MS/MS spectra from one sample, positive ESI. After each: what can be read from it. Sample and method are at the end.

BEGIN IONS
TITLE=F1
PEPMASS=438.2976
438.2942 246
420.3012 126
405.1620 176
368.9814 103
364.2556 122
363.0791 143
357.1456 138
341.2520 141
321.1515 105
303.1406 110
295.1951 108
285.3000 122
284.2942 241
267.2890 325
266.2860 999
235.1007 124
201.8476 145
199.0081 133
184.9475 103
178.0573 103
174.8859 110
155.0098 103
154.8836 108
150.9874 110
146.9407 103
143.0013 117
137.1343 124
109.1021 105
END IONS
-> The ion is C21H45NO6P+. A better scan would help confirm this. Elutes at 6.6 min.

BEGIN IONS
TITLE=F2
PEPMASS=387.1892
387.1924 31 C21H27N2O5+ (precursor)
332.1295 125
331.1267 539 C17H19N2O5+
275.0641 168 C13H11N2O5+
231.0757 152 C12H11N2O3+
227.0430 113 C12H7N2O3+
193.0247 41 C8H5N2O4+
181.0245 34
176.0150 97
175.0137 999
147.1138 53
END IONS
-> C21H27N2O5+; most likely C21H26N2O5 as [M+H]+. No structure assigned. A better scan would help confirm this. Elutes at 4.9 min.

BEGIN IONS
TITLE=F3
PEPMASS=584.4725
570.7853 83
443.0468 83
436.1825 95
409.1406 83
387.1806 85
373.2358 82
372.2273 390
371.2265 541 C16H35O9+
344.2879 83
328.2062 138
327.2044 244
307.1613 110
302.1458 97 C10H24NO9+
297.1208 80
296.9872 100
287.1562 92
284.1817 85
249.0694 106
235.1432 82
226.1175 80
223.0641 86
221.1418 137 C13H19NO2+•
196.0884 82
187.1435 83
179.1181 83
178.1169 116
177.1130 701 C11H15NO+•
133.0859 999 C6H13O3+
END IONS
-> Ion formula probably C30H66NO9+. Elutes at 9.0 min.

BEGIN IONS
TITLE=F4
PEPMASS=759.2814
759.2811 260 C39H43N4O12+ (precursor)
757.3441 85
742.2747 69
585.2452 72
584.2516 420
583.2504 999
561.7798 69
545.2205 70
536.3269 104
524.2405 73
520.2297 91
504.2523 106
496.1121 75 C27H18N3O7+
488.2788 108 C31H38NO4+
475.1675 225
464.6562 85
435.4491 70
415.1839 75
337.0797 72 C18H13N2O5+
312.1541 107 C14H22N3O5+
300.1409 107
299.1380 447 C17H19N2O3+
298.1204 146 C21H16NO+
297.1215 642 C17H17N2O3+
278.1016 86 C14H16NO5+
241.1300 76
227.1334 105 C6H19N4O5+
116.0670 78
END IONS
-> C39H43N4O12+; most likely C39H42N4O12 as [M+H]+. No structure assigned. Class: Tetrapyrroles and derivatives. A better scan would help confirm this. Elutes at 3.7 min.

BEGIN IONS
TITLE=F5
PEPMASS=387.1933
387.1914 30 C19H32O6P+ (precursor)
332.1338 68
331.1301 560 C15H24O6P+
276.0708 43
275.0676 163 C11H16O6P+
231.0776 162 C10H16O4P+
227.0462 88 C10H12O4P+
193.0276 45
176.0186 79
175.0153 999 C6H8O4P+
147.1169 38
END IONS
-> Ion formula probably C19H32O6P+. Elutes at 4.9 min.
Ranked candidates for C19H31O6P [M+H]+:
CC(C)(C)c1ccc(OP2(=O)OCC(CO)(CO)CO2)c(C(C)(C)C)c1 (in silico): 0.18
other: 0.82

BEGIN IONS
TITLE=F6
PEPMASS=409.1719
409.1707 999 C21H26N2NaO5+ (precursor)
345.4217 49
332.1376 35
313.1376 40 C17H22NaO4+
311.1462 73 C17H22NNaO3+•
309.1125 34 C19H17O4+
307.7964 32
294.1414 40
293.1402 94 C19H19NO2+•
291.1477 61
281.0691 34
275.1883 35 C17H25NO2+•
275.1285 99 C16H19O4+
273.1308 58 C14H20NNaO3+•
255.1244 65 C16H17NO2+•
254.2734 35
239.1604 32
230.0722 37
224.1113 35
205.0941 32 C9H14N2NaO2+
193.0285 32
183.0319 37
163.0257 121
145.0146 119
136.9305 36
127.0053 141
126.9498 38
94.0672 37
END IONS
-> Ion formula probably C21H26N2NaO5+. Another ion of the same compound would help confirm this. Elutes at 4.9 min.

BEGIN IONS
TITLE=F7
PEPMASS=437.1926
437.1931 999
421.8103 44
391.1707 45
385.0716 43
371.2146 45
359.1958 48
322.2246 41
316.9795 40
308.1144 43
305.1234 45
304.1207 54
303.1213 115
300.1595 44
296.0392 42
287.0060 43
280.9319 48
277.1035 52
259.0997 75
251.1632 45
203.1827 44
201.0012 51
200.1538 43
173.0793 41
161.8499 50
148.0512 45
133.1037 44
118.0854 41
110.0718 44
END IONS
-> The ion is C24H30NaO6+. Another ion of the same compound would help confirm this. Elutes at 6.1 min.

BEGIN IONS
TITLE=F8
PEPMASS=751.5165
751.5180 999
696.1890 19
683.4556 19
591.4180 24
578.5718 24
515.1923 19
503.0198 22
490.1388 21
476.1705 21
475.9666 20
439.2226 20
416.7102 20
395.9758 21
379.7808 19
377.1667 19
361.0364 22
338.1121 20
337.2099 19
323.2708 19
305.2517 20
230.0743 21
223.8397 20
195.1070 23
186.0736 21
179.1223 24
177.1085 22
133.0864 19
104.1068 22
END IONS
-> Ion formula probably C37H76NaO13+. Another ion of the same compound would help confirm this. Elutes at 8.0 min.

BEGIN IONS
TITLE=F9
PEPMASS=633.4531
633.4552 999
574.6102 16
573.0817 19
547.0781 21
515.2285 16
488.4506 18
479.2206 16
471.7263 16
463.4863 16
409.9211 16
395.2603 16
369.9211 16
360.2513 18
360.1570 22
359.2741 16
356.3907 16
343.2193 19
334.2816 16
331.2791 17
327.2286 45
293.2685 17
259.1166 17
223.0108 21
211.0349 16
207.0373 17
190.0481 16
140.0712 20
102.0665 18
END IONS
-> Ion formula probably C32H66NaO10+. Another ion of the same compound would help confirm this. Elutes at 8.9 min.

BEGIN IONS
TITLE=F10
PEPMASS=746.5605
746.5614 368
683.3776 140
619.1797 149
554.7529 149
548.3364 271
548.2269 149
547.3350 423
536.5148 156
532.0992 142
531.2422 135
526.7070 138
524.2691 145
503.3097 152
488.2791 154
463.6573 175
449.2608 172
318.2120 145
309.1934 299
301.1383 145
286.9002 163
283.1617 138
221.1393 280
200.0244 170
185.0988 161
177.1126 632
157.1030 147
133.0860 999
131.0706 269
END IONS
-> Ion formula probably C37H80NO13+. Elutes at 8.0 min.

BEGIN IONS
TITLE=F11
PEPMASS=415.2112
331.2149 95
313.2180 45
312.2057 52
311.1867 67
295.2006 44
281.1510 46 C19H21O2+
272.1033 42
258.2279 47
206.0803 43
198.8567 46
195.8779 51
178.0970 50
173.0898 48
164.9294 70
156.9786 42
145.0169 50
136.0851 62
135.0806 192 C9H11O+
134.0701 96
133.0652 435 C9H9O+
131.0304 43
124.0959 44
120.0881 116
119.0849 999 C9H11+
117.0784 54
115.0529 42 C9H7+
107.0834 74
105.0702 98 C8H9+
END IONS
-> C24H31O6+; most likely C24H30O6 as [M+H]+. No structure assigned. A better scan would help confirm this. Elutes at 6.1 min.
Ranked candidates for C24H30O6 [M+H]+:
Dimethyldibenzylidene sorbitol, Cc1ccc(C2OC3COC(c4ccc(C)c(C)c4)OC3C(C(O)CO)O2)cc1C: 0.14
CCc1ccc(C2OC3COC(c4ccc(CC)cc4)OC3C(C(O)CO)O2)cc1: 0.07
other: 0.79

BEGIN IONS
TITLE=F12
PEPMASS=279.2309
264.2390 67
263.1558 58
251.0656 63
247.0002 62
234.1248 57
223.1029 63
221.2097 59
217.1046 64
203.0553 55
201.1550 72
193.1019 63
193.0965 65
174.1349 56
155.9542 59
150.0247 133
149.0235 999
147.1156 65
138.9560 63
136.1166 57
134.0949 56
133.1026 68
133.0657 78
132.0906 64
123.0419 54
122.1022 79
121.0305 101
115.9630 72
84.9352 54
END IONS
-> Ion formula probably C18H31O2+. Much of the strong signal is not assigned to this ion. Elutes at 8.7 min.

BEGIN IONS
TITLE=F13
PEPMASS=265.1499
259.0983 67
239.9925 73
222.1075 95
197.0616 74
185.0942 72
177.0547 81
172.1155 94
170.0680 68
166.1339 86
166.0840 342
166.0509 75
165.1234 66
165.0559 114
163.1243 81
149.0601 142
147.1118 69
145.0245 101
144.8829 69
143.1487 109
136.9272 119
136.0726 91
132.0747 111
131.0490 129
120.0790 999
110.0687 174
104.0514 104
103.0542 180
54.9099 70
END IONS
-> By mass alone: 147.1118 C6H15N2O2+. Elutes at 2.1 min.

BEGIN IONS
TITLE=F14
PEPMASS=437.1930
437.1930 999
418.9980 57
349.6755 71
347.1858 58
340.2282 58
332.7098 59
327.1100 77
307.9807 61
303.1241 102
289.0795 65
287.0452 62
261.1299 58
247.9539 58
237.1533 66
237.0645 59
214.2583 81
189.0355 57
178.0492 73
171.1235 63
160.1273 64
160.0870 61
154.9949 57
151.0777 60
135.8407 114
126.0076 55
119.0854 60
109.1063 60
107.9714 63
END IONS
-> Ion formula probably C24H30NaO6+. Another ion of the same compound would help confirm this. Elutes at 4.5 min.

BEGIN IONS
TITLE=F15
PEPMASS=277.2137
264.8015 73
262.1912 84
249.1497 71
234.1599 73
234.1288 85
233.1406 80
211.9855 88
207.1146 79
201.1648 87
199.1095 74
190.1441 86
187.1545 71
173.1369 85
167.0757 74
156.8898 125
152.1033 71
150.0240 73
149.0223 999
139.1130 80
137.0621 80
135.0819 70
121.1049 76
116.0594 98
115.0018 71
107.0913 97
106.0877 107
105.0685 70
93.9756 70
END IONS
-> Ion formula probably C18H29O2+. The call may need more than this one scan. Much of the strong signal is not assigned to this ion. Elutes at 8.8 min.

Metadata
Organism or sample type: Homo sapiens
Mass spectrometer: maXis
Preparation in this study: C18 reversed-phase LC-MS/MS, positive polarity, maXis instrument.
Clinical group: inflammatory bowel disease
Material: stool
Method: C18 LC-MS/MS, positive mode, maXis
Study: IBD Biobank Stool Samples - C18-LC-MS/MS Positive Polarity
